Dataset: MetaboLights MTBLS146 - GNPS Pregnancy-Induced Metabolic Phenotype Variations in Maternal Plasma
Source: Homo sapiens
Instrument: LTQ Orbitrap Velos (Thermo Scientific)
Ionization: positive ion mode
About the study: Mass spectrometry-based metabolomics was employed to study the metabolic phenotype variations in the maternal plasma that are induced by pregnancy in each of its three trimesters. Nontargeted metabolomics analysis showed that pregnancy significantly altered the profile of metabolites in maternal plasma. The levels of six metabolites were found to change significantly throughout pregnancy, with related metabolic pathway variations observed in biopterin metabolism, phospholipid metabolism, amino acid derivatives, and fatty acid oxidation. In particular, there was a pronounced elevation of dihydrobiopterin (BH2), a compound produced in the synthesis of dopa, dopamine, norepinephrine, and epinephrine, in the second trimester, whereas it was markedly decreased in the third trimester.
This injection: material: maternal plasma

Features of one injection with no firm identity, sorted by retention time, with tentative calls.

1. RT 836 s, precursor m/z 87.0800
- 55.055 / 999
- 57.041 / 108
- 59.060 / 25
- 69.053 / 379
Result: Tentative composition C5H11O+. A better scan would help confirm this.
Structure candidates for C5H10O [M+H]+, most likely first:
2-methylbutanal, CCC(C)C=O 0.18
3-Pentanone, CCC(=O)CC 0.04
Methyl isopropyl ketone, CC(=O)C(C)C 0.03
other 0.75
Fragment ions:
55.055: C4H7+ (CH4O lost)

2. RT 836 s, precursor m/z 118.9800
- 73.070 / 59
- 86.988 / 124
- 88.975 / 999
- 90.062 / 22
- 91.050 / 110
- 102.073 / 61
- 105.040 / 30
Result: Likely inorganic or metal-containing ion. A better scan would help confirm this.

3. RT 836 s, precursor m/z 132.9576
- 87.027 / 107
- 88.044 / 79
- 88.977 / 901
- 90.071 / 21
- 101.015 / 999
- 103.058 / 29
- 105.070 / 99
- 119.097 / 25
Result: Likely inorganic or metal-containing ion. A better scan would help confirm this.

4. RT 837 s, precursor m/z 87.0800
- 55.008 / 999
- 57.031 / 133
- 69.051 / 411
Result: Tentative composition C5H11O+. A better scan would help confirm this. Much of the strong signal is not assigned to this ion.

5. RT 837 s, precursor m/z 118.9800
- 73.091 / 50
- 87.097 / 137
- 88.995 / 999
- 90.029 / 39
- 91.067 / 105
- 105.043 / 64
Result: Likely inorganic or metal-containing ion. A better scan would help confirm this.

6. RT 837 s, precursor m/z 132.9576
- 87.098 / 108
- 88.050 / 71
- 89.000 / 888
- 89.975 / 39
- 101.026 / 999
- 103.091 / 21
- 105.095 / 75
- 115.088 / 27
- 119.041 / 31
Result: Likely inorganic or metal-containing ion. A better scan would help confirm this.

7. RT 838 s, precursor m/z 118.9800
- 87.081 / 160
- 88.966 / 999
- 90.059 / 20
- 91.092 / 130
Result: Likely inorganic or metal-containing ion. A better scan would help confirm this.

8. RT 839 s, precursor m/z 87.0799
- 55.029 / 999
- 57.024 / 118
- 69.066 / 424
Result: Ion formula C5H11O+; adduct and structure open. A better scan would help confirm this. Much of the strong signal is not assigned to this ion.

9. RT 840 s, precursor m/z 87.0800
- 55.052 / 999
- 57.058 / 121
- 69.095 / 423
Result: Tentative composition C5H11O+. A better scan would help confirm this. Much of the strong signal is not assigned to this ion.

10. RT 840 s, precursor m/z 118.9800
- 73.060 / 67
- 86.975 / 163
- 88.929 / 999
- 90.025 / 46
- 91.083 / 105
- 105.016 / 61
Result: Likely inorganic or metal-containing ion. A better scan would help confirm this.

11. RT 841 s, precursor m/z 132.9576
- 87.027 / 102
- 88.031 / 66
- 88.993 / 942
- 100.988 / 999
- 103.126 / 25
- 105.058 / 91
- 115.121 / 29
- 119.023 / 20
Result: Likely inorganic or metal-containing ion. A better scan would help confirm this.

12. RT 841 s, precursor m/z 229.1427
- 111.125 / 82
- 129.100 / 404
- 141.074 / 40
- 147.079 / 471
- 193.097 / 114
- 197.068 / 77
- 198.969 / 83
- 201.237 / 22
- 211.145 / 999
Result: Tentative composition C12H21O4+. A better scan would help confirm this. Much of the strong signal is not assigned to this ion.

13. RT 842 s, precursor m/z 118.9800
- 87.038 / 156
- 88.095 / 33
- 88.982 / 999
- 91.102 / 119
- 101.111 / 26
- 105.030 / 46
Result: Likely inorganic or metal-containing ion. A better scan would help confirm this.

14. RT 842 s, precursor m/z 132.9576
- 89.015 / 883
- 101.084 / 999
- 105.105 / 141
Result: Likely inorganic or metal-containing ion. A better scan would help confirm this.

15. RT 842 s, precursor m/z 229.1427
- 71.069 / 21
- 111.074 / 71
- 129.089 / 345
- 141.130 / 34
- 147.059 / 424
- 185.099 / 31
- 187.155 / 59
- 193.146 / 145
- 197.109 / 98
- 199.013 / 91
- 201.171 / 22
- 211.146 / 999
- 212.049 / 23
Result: Ion formula C12H21O4+; adduct and structure open. A better scan would help confirm this. Much of the strong signal is not assigned to this ion.
